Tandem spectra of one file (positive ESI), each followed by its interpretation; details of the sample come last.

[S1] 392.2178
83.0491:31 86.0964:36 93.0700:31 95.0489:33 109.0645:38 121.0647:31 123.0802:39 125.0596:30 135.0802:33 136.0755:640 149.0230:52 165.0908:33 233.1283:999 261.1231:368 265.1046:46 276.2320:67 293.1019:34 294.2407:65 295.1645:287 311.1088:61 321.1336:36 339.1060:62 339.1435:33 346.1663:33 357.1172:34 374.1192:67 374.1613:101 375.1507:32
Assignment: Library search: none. No formula scored well. Low-mass fragments fit 136.0755 C8H10NO+. Retention 239 s.

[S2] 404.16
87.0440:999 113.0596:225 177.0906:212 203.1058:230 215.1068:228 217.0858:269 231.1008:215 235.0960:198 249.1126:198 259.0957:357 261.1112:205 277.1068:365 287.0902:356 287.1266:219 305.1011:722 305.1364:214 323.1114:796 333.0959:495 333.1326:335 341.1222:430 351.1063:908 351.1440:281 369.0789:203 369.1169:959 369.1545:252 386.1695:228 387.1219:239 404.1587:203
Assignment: Reads as metal adduct ion. Retention 188 s.

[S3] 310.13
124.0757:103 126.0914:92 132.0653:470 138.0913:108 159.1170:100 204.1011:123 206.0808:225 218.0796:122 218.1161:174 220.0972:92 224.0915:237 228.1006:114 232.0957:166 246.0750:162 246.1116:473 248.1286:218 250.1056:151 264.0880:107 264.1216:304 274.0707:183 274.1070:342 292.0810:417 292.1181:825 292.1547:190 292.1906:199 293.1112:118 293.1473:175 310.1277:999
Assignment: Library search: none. No formula scored well. Low-mass fragments fit 138.0913 C8H12NO+, 132.0653 C5H10NO3+, 126.0914 C7H12NO+, 124.0757 C7H10NO+. Retention 193 s.

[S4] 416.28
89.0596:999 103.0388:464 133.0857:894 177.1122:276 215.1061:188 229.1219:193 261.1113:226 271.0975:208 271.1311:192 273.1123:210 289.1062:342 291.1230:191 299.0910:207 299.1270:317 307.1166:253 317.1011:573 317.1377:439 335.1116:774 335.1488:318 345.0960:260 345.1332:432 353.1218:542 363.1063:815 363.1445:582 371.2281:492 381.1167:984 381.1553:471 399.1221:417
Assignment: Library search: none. No formula scored well. Low-mass fragments fit 103.0388 C4H7O3+, 89.0596 C4H9O2+. Retention 213 s.

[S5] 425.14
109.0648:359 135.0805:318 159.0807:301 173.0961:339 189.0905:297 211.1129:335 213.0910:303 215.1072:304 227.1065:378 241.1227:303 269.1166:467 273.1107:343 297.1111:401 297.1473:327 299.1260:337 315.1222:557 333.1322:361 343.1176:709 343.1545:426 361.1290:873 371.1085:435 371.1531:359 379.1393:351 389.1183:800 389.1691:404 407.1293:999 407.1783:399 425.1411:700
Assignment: Likely calcium adduct ion: CaC14H29N2O10+. Retention 236 s.

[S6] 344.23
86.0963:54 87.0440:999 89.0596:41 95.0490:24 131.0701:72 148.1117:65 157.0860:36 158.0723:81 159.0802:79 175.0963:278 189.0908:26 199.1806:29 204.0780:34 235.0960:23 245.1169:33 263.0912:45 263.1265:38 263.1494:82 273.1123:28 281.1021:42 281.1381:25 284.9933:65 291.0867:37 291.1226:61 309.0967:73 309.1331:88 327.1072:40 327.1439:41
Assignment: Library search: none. No formula scored well. Low-mass fragments fit 148.1117 C10H14N+, 131.0701 C6H11O3+, 87.0440 C4H7O2+, 86.0963 C5H12N+. Retention 236 s.

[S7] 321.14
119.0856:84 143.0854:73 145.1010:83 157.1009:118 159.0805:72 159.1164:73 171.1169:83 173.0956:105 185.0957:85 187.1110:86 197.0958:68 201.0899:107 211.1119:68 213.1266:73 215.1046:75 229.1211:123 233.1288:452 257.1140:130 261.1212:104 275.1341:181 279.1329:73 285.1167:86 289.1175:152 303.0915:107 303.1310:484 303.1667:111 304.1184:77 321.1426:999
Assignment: Likely calcium adduct ion: CaC11H27N3O3S+. Retention 227 s.

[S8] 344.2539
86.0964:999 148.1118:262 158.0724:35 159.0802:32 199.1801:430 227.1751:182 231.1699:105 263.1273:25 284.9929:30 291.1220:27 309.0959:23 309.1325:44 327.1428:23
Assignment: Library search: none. No formula scored well. Low-mass fragments fit 148.1118 C10H14N+, 86.0964 C5H12N+. Retention 252 s.
